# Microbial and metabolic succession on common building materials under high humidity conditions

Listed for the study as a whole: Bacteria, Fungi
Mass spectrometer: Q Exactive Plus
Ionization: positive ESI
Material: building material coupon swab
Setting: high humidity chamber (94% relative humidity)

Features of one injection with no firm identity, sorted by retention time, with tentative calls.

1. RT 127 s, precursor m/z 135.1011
59.050 3
73.065 100 [C4H9O+ (piece *CCOCC)]
89.060 19 [C4H9O2+ (loss of C2H6O)]
100.128 2
107.049 3
109.100 2
Interpretation: [M+H]+ of C6H14O3, probably 2-(2-Ethoxyethoxy)ethanol, CCOCCOCCO. Class: Organooxygen compounds. Confidence 0.80.
Chance of each structure for C6H14O3 [M+H]+: 2-(2-Ethoxyethoxy)ethanol, CCOCCOCCO 0.80 | other 0.20

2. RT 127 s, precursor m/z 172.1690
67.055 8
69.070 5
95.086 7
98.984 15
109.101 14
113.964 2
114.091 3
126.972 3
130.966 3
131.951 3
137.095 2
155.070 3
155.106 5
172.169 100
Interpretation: Ion formula C10H22NO+; adduct and structure open.

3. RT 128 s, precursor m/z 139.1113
68.998 10
69.034 11 [C4H5O+ (loss of C5H10)]
69.070 36 [C5H9+ (loss of C4H6O)]
79.055 22 [C6H7+ (loss of C3H8O)]
81.070 21 [C6H9+ (loss of C3H6O)]
83.050 100 [C5H7O+ (loss of C4H8)]
84.960 17
93.070 51 [C7H9+ (loss of C2H6O)]
95.086 18 [C7H11+ (loss of C2H4O)]
97.065 16 [C6H9O+ (loss of C3H6)]
98.984 11
121.028 82
121.101 46 [C9H13+ (loss of H2O)]
139.111 56 [C9H15O+ precursor]
Interpretation: Ion C9H15O+, likely [M+H]+ of C9H14O; structure open. Confidence 0.76.
Chance of each structure for C9H14O [M+H]+: Isophorone, CC1=CC(=O)CC(C)(C)C1 0.04 | 7-methylocta-1,6-dien-3-one, C=CC(=O)CCC=C(C)C 0.04 | Trans,cis-2,6-Nonadienal, CCC=CCCC=CC=O 0.03 | other 0.89

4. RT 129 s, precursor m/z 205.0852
55.935 3
57.071 12 [C4H9+ (piece *CCCC)]
87.044 21 [C4H7O2+ (loss of C8H6O)]
96.961 2
109.101 3
113.964 7
114.972 7
128.951 8
141.958 22
149.023 100 [C8H5O3+ (piece *C(=O)c1ccccc1C(=O)O)]
159.969 8
163.940 7
186.958 4
187.917 3
Interpretation: [M+H-H2O]+ of C12H14O4, probably Monobutyl phthalate, CCCCOC(=O)c1ccccc1C(=O)O. Class: Benzene and substituted derivatives. Confidence 0.76.
Chance of each structure for C12H14O4 [M+H-H2O]+: Monobutyl phthalate, CCCCOC(=O)c1ccccc1C(=O)O 0.76 | other 0.24

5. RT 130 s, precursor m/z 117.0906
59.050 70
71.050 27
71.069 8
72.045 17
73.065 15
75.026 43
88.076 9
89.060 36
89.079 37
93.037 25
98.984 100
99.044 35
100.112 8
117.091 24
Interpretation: Best ion formula, uncertain: C6H13O2+. Some main peaks are unassigned, so the spectrum may be mixed.

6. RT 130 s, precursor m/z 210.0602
59.050 15 [C3H7O+ (loss of C3H5NO6)]
87.044 5 [C4H7O2+ (loss of C2H5NO5)]
95.086 12
105.033 17
109.101 5
111.008 23 [C5H3O3+ (loss of CH9NO4)]
118.943 6
129.018 100 [C5H5O4+ (loss of CH7NO3)]
135.117 5
139.002 59
147.029 16 [C5H7O5+ (loss of CH5NO2)]
149.060 24
157.013 35 [C6H5O5+ (loss of 2 H2O + NH3)]
191.934 6
Interpretation: [M+NH4]+ of C6H8O7, probably Citric acid, O=C(O)CC(O)(CC(=O)O)C(=O)O. Class: Carboxylic acids and derivatives. Confidence 0.83.
Chance of each structure for C6H8O7 [M+NH4]+: Citric acid, O=C(O)CC(O)(CC(=O)O)C(=O)O 0.83 | other 0.17

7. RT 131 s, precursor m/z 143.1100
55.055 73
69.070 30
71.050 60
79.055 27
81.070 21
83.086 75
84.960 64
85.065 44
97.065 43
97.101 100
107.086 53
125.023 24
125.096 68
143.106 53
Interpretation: Unassigned.

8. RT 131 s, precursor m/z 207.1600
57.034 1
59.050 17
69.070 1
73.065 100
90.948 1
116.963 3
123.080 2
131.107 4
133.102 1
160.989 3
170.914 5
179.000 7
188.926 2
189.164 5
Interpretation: Small ions: 73.065 C4H9O+, 59.050 C3H7O+.

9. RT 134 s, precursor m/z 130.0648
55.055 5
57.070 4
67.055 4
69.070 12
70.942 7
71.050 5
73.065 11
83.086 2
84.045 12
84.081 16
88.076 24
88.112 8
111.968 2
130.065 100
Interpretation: Small ions: 73.065 C4H9O+, 71.050 C4H7O+, 69.070 C5H9+, 67.055 C5H7+, 57.070 C4H9+, 55.055 C4H7+.

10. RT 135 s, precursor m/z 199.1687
55.055 7 [C4H7+ (loss of C8H16O2)]
69.034 4 [C4H5O+ (loss of C8H18O)]
69.070 100 [C5H9+ (loss of C7H14O2)]
74.097 13
83.086 8 [C6H11+ (loss of C6H12O2)]
95.086 5 [C7H11+ (loss of C5H12O2)]
96.961 7
100.076 4
111.117 49 [C8H15+ (loss of C4H8O2)]
114.972 6
121.101 4
128.951 7
135.945 4
158.962 5
Interpretation: Ion C12H23O2+, likely [M+H]+ of C12H22O2; structure open. Confidence 0.90.

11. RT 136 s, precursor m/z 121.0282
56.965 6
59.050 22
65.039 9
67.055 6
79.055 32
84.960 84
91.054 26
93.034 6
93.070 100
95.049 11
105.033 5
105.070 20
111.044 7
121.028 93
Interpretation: Best ion formula, uncertain: C7H5O2+. A better scan would help confirm this. Some main peaks are unassigned, so the spectrum may be mixed.

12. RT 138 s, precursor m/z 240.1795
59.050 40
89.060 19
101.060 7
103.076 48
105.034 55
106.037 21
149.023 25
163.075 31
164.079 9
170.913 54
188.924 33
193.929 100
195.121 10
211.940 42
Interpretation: Ion formula C10H26NO5+; adduct and structure open. Some main peaks are unassigned, so the spectrum may be mixed.

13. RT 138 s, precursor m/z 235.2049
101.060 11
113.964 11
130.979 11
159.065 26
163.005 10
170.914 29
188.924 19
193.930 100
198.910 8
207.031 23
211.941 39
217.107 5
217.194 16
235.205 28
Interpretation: Best ion formula, uncertain: C16H27O+. A better scan would help confirm this. Some main peaks are unassigned, so the spectrum may be mixed.

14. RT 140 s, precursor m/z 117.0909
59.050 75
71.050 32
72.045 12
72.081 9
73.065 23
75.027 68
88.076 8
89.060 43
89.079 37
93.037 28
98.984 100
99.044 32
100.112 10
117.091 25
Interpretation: Best ion formula, uncertain: C6H13O2+. Some main peaks are unassigned, so the spectrum may be mixed.

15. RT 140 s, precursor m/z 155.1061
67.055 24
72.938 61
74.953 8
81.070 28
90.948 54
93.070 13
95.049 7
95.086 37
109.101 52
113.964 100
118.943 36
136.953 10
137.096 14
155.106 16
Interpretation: Ion C9H15O2+, likely [M+H]+ of C9H14O2; structure open. Some main peaks are unassigned, so the spectrum may be mixed.

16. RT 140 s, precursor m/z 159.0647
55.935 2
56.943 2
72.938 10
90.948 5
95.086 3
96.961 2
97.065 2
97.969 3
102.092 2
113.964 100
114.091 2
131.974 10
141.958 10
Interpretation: Likely inorganic or metal-containing ion. Confidence 0.80.

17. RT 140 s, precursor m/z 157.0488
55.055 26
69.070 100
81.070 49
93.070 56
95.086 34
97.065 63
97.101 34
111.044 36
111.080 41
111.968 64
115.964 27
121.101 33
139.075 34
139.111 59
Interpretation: Ion formula C7H9O4+; adduct and structure open. A better scan would help confirm this.

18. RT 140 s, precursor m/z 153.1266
69.034 29 [C4H5O+ (loss of C6H12)]
73.065 100 [C4H9O+ (loss of C6H8)]
78.998 25
89.060 43
93.070 37 [C7H9+ (loss of C3H8O)]
95.049 26 [C6H7O+ (loss of C4H10)]
97.065 28 [C6H9O+ (loss of C4H8)]
106.992 31
107.086 39 [C8H11+ (loss of C2H6O)]
107.950 32
111.044 39
125.060 37
135.945 63
153.127 60 [C10H17O+ precursor]
Interpretation: Ion C10H17O+, likely [M+H]+ of C10H16O; structure open. Confidence 0.74.
Chance of each structure for C10H16O [M+H]+: Pinocarveol, C=C1C(O)CC2CC1C2(C)C 0.04 | Pulegone, CC(C)=C1CCC(C)CC1=O 0.04 | Myrtenol, CC1(C)C2CC=C(CO)C1C2 0.03 | Fenchone, CC12CCC(C1)C(C)(C)C2=O 0.03 | other 0.86

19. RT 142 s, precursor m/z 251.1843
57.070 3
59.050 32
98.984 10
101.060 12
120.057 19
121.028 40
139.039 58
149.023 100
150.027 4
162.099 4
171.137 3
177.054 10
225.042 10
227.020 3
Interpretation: Best ion formula, uncertain: C12H27O5+. This spectrum alone may not be enough to confirm it. Some main peaks are unassigned, so the spectrum may be mixed.

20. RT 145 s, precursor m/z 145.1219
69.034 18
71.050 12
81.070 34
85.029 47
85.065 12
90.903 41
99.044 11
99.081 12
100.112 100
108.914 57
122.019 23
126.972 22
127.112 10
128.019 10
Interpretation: Ion C8H17O2+, likely [M+H]+ of C8H16O2; structure open. Some main peaks are unassigned, so the spectrum may be mixed.

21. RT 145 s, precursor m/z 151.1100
67.055 4
73.065 7 [C4H9O+ (loss of C6H6)]
81.070 6 [C6H9+ (loss of C4H6O)]
89.060 6
93.070 4
95.049 3
107.086 5 [C8H11+ (loss of C2H4O)]
109.065 100 [C7H9O+ (loss of C3H6)]
109.101 4
110.068 5
123.080 27 [C8H11O+ (loss of C2H4)]
123.117 3
135.101 3
151.111 23 [C10H15O+ precursor]
Interpretation: Ion C10H15O+, likely [M+H]+ of C10H14O; structure open. Confidence 0.79.
Chance of each structure for C10H14O [M+H]+: 2-Methyl-5-(prop-1-en-2-yl)cyclohex-3-enone, C=C(C)C1C=CC(C)C(=O)C1 0.43 | 1s-(-)-Verbenone, CC1=CC(=O)C2CC1C2(C)C 0.09 | Carvone, C=C(C)C1CC=C(C)C(=O)C1 0.04 | other 0.44

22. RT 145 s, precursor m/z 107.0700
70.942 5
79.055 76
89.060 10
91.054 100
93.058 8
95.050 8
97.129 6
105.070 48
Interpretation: Ion formula C4H11O3+; adduct and structure open. A better scan would help confirm this. Some main peaks are unassigned, so the spectrum may be mixed.

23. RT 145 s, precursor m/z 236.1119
57.070 9 [C4H9+ (loss of C5H9NO6)]
95.086 15 [C7H11+ (loss of C2H7NO6)]
101.060 25 [C5H9O2+ (loss of C4H9NO4)]
109.101 10 [C8H13+ (loss of CH5NO6)]
119.086 10
159.065 100 [C7H11O4+ (loss of C2H7NO2)]
161.133 8
175.148 13
177.164 14
179.106 12
213.940 15
217.195 36
218.110 10
218.197 8
Interpretation: Tentatively triacetin, CC(=O)OCC(COC(C)=O)OC(C)=O (C9H14O6, [M+NH4]+). Confidence 0.51.
Chance of each structure for C9H14O6 [M+NH4]+: triacetin, CC(=O)OCC(COC(C)=O)OC(C)=O 0.51 | 1,1-diacetyloxypropan-2-yl acetate, CC(=O)OC(C)C(OC(C)=O)OC(C)=O 0.15 | other 0.34

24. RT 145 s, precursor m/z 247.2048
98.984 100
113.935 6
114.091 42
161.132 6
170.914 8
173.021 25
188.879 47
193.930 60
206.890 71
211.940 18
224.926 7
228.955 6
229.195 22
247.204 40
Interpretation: Mass differences fit H2O to 229.195. Small ions: 161.132 C12H17+.

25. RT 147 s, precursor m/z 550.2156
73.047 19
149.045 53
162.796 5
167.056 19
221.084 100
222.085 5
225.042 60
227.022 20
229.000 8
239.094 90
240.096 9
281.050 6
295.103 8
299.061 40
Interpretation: Likely siloxane background ion. Confidence 0.95.

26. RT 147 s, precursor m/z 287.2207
55.055 4 [C4H7+]
63.917 4
69.070 100 [C5H9+]
91.054 5 [C7H7+ (loss of C9H24O4)]
95.049 8 [C6H7O+ (loss of C10H24O3)]
98.984 6
107.049 11 [C7H7O+ (loss of C9H24O3)]
111.117 79 [C8H15+ (loss of C8H16O4)]
119.085 79 [C9H11+ (loss of C7H20O4)]
121.068 4
135.080 12 [C9H11O+ (loss of C7H20O3)]
229.215 6
250.882 8
268.890 9
Interpretation: [M+H]+ of C16H30O4, probably 2,2,4-Trimethyl-1,3-pentadienol diisobutyrate, CC(C)C(=O)OCC(C)(C)C(OC(=O)C(C)C)C(C)C. Confidence 0.79.
Chance of each structure for C16H30O4 [M+H]+: 2,2,4-Trimethyl-1,3-pentadienol diisobutyrate, CC(C)C(=O)OCC(C)(C)C(OC(=O)C(C)C)C(C)C 0.79 | other 0.21

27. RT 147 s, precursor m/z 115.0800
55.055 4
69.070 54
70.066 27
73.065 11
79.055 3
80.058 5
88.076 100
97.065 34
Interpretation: No confident match or formula.

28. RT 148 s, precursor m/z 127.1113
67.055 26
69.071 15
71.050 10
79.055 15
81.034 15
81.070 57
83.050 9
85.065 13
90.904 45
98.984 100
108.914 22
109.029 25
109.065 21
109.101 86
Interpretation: Ion C8H15O+, likely [M+H]+ of C8H14O; structure open.

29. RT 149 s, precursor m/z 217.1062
55.055 8 [C4H7+ (loss of C6H10O5)]
57.071 8 [C4H9+ (loss of C6H8O5)]
69.070 100 [C5H9+ (loss of C5H8O5)]
83.050 10 [C5H7O+ (loss of C5H10O4)]
89.060 17 [C4H9O2+ (loss of C6H8O3)]
111.044 30 [C6H7O2+ (loss of C4H10O3)]
111.117 59 [C8H15+ (loss of C2H2O5)]
119.086 4 [C9H11+ (loss of CH6O5)]
129.070 23
155.070 59 [C8H11O3+ (loss of C2H6O2)]
170.914 8
173.080 55 [C8H13O4+ (loss of C2H4O)]
199.096 5 [C10H15O4+ (loss of H2O)]
217.106 42 [C10H17O5+ precursor]
Interpretation: Ion C10H17O5+, likely [M+H]+ of C10H16O5; structure open. Confidence 0.86.
Chance of each structure: Lactone G (AA-DEG), O=C1CCCCC(=O)OCCOCCO1 as [M+H]+ 0.30 | bis(2-hydroxyethyl) hexanedioate, O=C(CCCCC(=O)OCCO)OCCO as [M+H-H2O]+ 0.10 | 6-[2-(2-hydroxyethoxy)ethoxy]-6-oxohexanoic acid, O=C(O)CCCCC(=O)OCCOCCO as [M+H-H2O]+ 0.03 | other 0.57
